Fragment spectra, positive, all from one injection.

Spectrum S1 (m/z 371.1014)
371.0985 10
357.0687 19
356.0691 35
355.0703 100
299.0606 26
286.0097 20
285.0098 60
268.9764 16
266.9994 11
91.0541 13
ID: Reads as siloxane background ion. Eluted at 741 s.

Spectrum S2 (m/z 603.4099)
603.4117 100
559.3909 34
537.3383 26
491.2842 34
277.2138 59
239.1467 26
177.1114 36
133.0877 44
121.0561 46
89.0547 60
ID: Best ion formula, uncertain: C32H59O10+. This scan alone may not settle the call. Much of the strong signal is not assigned to this ion. Eluted at 744 s.

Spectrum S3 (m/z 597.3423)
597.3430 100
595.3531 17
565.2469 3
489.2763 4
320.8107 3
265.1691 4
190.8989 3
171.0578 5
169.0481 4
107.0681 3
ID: Best ion formula, uncertain: C30H54KO9+. This ion alone may not settle the call. Eluted at 733 s.

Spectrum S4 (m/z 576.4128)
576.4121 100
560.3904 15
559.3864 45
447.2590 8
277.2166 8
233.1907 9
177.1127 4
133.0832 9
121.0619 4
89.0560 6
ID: Likely Anapoe-X-114, CC(C)(C)CC(C)(C)c1ccc(OCCOCCOCCOCCOCCOCCOCCOCCO)cc1 (C30H54O9, [M+NH4]+). Class: Benzene and substituted derivatives. Eluted at 752 s.
Possible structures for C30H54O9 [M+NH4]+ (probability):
Anapoe-X-114, CC(C)(C)CC(C)(C)c1ccc(OCCOCCOCCOCCOCCOCCOCCOCCO)cc1 0.75
CCCCCCCCc1ccc(OCCOCCOCCOCCOCCOCCOCCOCCO)cc1 0.04
none of these 0.21
Fragment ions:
m/z 177.1127 C8H17O4+ (piece *CCOCCOCCOCCO)
m/z 233.1907 C16H25O+ (piece *CCOc1ccc(C(C)(C)CC(C)(C)C)cc1)
m/z 277.2166 C18H29O2+ (piece *CCOCCOc1ccc(C(C)(C)CC(C)(C)C)cc1)
m/z 447.2590 C22H39O9+ (piece *c1ccc(OCCOCCOCCOCCOCCOCCOCCOCCO)cc1)
m/z 559.3864 C30H55O9+ (loss of NH3)
m/z 576.4121 C30H58NO9+ precursor

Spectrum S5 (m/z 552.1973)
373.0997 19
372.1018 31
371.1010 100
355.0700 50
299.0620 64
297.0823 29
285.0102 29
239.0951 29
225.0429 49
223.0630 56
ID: Reads as siloxane background ion. Eluted at 742 s.

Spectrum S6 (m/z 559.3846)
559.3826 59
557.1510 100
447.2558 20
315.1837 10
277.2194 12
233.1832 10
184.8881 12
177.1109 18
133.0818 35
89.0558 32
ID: Best ion formula, uncertain: C30H55O9+. This scan alone may not settle the call. Much of the strong signal is not assigned to this ion. Eluted at 745 s.

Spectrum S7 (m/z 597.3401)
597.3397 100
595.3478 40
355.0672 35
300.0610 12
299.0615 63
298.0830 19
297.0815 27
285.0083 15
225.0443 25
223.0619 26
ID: The ion is C30H54KO9+. This ion alone may not settle the call. Much of the strong signal is not assigned to this ion. Eluted at 742 s.

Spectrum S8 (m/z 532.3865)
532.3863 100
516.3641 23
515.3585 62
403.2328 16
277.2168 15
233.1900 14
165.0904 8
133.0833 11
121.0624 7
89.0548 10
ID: Likely CC(C)(C)CC(C)(C)c1ccc(OCCOCCOCCOCCOCCOCCOCCO)cc1 (C28H50O8, [M+NH4]+). Class: Benzene and substituted derivatives. Eluted at 752 s.
Possible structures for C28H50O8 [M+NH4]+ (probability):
CC(C)(C)CC(C)(C)c1ccc(OCCOCCOCCOCCOCCOCCOCCO)cc1 0.76
CCCCCC(C)(C)c1ccc(OCCOCCOCCOCCOCCOCCOCCO)cc1 0.04
none of these 0.20
Fragment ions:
m/z 165.0904 C10H13O2+
m/z 233.1900 C16H25O+ (piece *CCOc1ccc(C(C)(C)CC(C)(C)C)cc1)
m/z 277.2168 C18H29O2+ (piece *CCOCCOc1ccc(C(C)(C)CC(C)(C)C)cc1)
m/z 403.2328 C20H35O8+ (piece *c1ccc(OCCOCCOCCOCCOCCOCCOCCO)cc1)
m/z 515.3585 C28H51O8+ (loss of NH3)
m/z 532.3863 C28H54NO8+ precursor

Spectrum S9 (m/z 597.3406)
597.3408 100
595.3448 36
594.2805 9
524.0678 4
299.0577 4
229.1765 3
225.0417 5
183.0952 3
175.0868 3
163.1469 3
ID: The ion is C30H54KO9+. This ion alone may not settle the call. Eluted at 749 s.

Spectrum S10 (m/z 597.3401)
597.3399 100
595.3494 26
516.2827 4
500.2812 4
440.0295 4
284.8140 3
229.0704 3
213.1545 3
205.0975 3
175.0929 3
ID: The ion is C30H54KO9+. This ion alone may not settle the call. Eluted at 740 s.

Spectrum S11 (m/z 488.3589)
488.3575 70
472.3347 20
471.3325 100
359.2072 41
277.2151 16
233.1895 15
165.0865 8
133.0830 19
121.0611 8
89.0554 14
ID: Likely CC(C)(C)CC(C)(C)c1ccc(OCCOCCOCCOCCOCCOCCO)cc1 (C26H46O7, [M+NH4]+). Class: Benzene and substituted derivatives. Eluted at 735 s.
Possible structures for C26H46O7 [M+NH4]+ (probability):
CC(C)(C)CC(C)(C)c1ccc(OCCOCCOCCOCCOCCOCCO)cc1 0.77
none of these 0.23
Fragment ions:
m/z 233.1895 C16H25O+ (piece *CCOc1ccc(C(C)(C)CC(C)(C)C)cc1)
m/z 359.2072 C18H31O7+ (piece *c1ccc(OCCOCCOCCOCCOCCOCCO)cc1)
m/z 471.3325 C26H47O7+ (loss of NH3)
m/z 488.3575 C26H50NO7+ precursor

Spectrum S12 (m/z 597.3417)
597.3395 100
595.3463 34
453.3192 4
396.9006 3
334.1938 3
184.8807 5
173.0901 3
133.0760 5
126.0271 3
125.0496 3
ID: The ion is C30H54KO9+. This ion alone may not settle the call. Eluted at 739 s.

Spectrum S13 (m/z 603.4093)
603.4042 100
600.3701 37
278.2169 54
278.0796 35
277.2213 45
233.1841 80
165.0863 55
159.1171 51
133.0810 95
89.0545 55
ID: The ion is C32H59O10+. This ion alone may not settle the call. Much of the strong signal is not assigned to this ion. Eluted at 745 s.

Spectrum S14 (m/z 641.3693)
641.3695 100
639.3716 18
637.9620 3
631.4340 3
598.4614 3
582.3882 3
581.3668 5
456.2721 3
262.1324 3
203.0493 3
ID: The ion is C32H58KO10+. This ion alone may not settle the call. Eluted at 750 s.

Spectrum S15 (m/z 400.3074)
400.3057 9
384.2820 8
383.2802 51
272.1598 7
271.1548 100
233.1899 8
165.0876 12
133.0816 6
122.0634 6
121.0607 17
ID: [M+NH4]+ of C22H38O5; best candidate, uncertain: Triton X-45(n=4), CC(C)(C)CC(C)(C)c1ccc(OCCOCCOCCOCCO)cc1. Class: Benzene and substituted derivatives. Eluted at 750 s.
Possible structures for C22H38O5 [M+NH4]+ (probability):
Triton X-45(n=4), CC(C)(C)CC(C)(C)c1ccc(OCCOCCOCCOCCO)cc1 0.66
CCCCCC(C)(C)c1ccc(OCCOCCOCCOCCO)cc1 0.03
none of these 0.31
Fragment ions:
m/z 271.1548 C14H23O5+
m/z 383.2802 C22H39O5+ (loss of NH3)
m/z 400.3057 C22H42NO5+ precursor

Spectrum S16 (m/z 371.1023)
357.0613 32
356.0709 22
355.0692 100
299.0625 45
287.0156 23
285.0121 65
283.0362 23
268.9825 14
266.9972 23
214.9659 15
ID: Reads as siloxane background ion. Eluted at 743 s.

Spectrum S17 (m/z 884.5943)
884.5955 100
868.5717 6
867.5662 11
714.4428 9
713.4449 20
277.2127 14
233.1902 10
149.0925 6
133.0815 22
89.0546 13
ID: Losses from the precursor: NH3 to 867.5662. Eluted at 733 s.

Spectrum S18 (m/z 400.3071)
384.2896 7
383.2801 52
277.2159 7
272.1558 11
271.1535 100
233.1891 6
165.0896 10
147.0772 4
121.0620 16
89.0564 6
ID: [M+NH4]+ of C22H38O5; best candidate, uncertain: Triton X-45(n=4), CC(C)(C)CC(C)(C)c1ccc(OCCOCCOCCOCCO)cc1. Class: Benzene and substituted derivatives. This scan alone may not settle the call. Eluted at 748 s.
Possible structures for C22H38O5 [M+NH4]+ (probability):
Triton X-45(n=4), CC(C)(C)CC(C)(C)c1ccc(OCCOCCOCCOCCO)cc1 0.52
none of these 0.48
Fragment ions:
m/z 165.0896 C10H13O2+
m/z 271.1535 C14H23O5+
m/z 383.2801 C22H39O5+ (loss of NH3)

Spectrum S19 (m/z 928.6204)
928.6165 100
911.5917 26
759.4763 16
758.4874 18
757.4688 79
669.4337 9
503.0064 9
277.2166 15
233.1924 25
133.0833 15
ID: Losses from the precursor: NH3 to 911.5917. Eluted at 741 s.

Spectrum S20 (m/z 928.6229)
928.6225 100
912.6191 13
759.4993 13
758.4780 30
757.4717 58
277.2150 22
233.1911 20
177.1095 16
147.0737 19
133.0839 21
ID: Unknown. Eluted at 739 s.

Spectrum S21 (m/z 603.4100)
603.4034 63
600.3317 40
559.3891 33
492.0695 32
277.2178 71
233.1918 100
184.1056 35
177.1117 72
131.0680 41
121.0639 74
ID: Best ion formula, uncertain: C32H59O10+. This scan alone may not settle the call. Eluted at 740 s.

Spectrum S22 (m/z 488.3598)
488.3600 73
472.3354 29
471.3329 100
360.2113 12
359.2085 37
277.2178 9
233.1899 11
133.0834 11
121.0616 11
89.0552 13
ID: Likely CC(C)(C)CC(C)(C)c1ccc(OCCOCCOCCOCCOCCOCCO)cc1 (C26H46O7, [M+NH4]+). Class: Benzene and substituted derivatives. Eluted at 736 s.
Possible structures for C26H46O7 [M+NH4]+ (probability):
CC(C)(C)CC(C)(C)c1ccc(OCCOCCOCCOCCOCCOCCO)cc1 0.75
none of these 0.25
Fragment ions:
m/z 233.1899 C16H25O+ (piece *CCOc1ccc(C(C)(C)CC(C)(C)C)cc1)
m/z 359.2085 C18H31O7+ (piece *c1ccc(OCCOCCOCCOCCOCCOCCO)cc1)
m/z 471.3329 C26H47O7+ (loss of NH3)

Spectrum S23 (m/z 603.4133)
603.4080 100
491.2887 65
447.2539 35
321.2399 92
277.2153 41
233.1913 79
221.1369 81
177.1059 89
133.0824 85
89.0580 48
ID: The ion is C32H59O10+. This ion alone may not settle the call. Much of the strong signal is not assigned to this ion. Eluted at 742 s.

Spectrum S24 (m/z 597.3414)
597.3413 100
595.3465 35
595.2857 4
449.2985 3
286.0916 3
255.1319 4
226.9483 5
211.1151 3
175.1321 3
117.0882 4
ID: The ion is C30H54KO9+. This ion alone may not settle the call. Eluted at 750 s.

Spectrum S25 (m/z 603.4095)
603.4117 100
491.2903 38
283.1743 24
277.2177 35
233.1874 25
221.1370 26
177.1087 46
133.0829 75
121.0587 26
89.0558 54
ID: Best ion formula, uncertain: C32H59O10+. This scan alone may not settle the call. Much of the strong signal is not assigned to this ion. Eluted at 737 s.

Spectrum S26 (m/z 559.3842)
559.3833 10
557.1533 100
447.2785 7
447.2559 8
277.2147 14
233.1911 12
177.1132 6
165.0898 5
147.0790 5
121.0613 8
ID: Best ion formula, uncertain: C30H55O9+. This scan alone may not settle the call. Much of the strong signal is not assigned to this ion. Eluted at 740 s.

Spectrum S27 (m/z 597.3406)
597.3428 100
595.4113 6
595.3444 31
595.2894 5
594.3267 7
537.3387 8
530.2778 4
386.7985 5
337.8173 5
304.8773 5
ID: The ion is C30H54KO9+. This ion alone may not settle the call. Eluted at 737 s.

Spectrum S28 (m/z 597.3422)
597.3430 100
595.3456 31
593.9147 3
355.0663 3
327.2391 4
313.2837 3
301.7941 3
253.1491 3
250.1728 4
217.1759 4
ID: The ion is C30H54KO9+. This ion alone may not settle the call. Eluted at 751 s.

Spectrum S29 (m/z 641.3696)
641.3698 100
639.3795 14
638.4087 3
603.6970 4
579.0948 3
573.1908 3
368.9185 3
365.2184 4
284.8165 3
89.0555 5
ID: The ion is C32H58KO10+. This ion alone may not settle the call. Eluted at 751 s.

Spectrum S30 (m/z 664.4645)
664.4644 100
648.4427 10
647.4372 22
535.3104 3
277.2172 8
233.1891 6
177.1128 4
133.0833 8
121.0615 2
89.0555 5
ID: [M+NH4]+ of C34H62O11; best candidate, uncertain: Oxtoxynol-10, CC(C)(C)CC(C)(C)c1ccc(OCCOCCOCCOCCOCCOCCOCCOCCOCCOCCO)cc1. Class: Benzene and substituted derivatives. Eluted at 749 s.
Possible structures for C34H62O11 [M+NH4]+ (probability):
Oxtoxynol-10, CC(C)(C)CC(C)(C)c1ccc(OCCOCCOCCOCCOCCOCCOCCOCCOCCOCCO)cc1 0.61
CCCCCCCCc1ccc(OCCOCCOCCOCCOCCOCCOCCOCCOCCOCCO)cc1 0.10
CCCCCC(C)(C)c1ccc(OCCOCCOCCOCCOCCOCCOCCOCCOCCOCCO)cc1 0.04
none of these 0.25
Fragment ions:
m/z 177.1128 C8H17O4+
m/z 233.1891 C16H25O+
m/z 277.2172 C18H29O2+
m/z 535.3104 C26H47O11+
m/z 647.4372 C34H63O11+ (loss of NH3)
m/z 664.4644 C34H66NO11+ precursor

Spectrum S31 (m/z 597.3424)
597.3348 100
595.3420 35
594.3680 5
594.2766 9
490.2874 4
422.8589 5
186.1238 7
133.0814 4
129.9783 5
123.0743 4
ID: The ion is C30H54KO9+. This ion alone may not settle the call. Eluted at 736 s.

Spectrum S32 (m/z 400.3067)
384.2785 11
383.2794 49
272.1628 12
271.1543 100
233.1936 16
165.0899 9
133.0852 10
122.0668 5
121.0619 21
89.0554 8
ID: Ion C22H42NO5+, likely [M+NH4]+ of C22H38O5; structure open. This scan alone may not settle the call. Eluted at 747 s.
Possible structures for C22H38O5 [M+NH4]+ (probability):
Triton X-45(n=4), CC(C)(C)CC(C)(C)c1ccc(OCCOCCOCCOCCO)cc1 0.45
none of these 0.55
Fragment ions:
m/z 165.0899 C10H13O2+
m/z 271.1543 C14H23O5+
m/z 383.2794 C22H39O5+ (loss of NH3)

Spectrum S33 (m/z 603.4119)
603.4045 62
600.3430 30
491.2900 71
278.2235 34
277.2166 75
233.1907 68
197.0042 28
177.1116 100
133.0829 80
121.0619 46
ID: Best ion formula, uncertain: C32H59O10+. This scan alone may not settle the call. Eluted at 733 s.

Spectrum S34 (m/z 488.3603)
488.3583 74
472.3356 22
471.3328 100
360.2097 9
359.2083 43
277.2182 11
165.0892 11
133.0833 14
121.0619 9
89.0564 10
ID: Likely CC(C)(C)CC(C)(C)c1ccc(OCCOCCOCCOCCOCCOCCO)cc1 (C26H46O7, [M+NH4]+). Class: Benzene and substituted derivatives. Eluted at 738 s.
Possible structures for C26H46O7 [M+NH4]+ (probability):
CC(C)(C)CC(C)(C)c1ccc(OCCOCCOCCOCCOCCOCCO)cc1 0.77
none of these 0.23
Fragment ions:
m/z 165.0892 C10H13O2+
m/z 359.2083 C18H31O7+ (piece *c1ccc(OCCOCCOCCOCCOCCOCCO)cc1)
m/z 471.3328 C26H47O7+ (loss of NH3)
m/z 488.3583 C26H50NO7+ precursor

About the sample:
Species: Citrus sinensis
Mass spectrometer: maXis 4G
Study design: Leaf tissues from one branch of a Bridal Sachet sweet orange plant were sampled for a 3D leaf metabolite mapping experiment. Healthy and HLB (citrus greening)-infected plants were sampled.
Material: leaf
Extract: ethanol (100%)
Data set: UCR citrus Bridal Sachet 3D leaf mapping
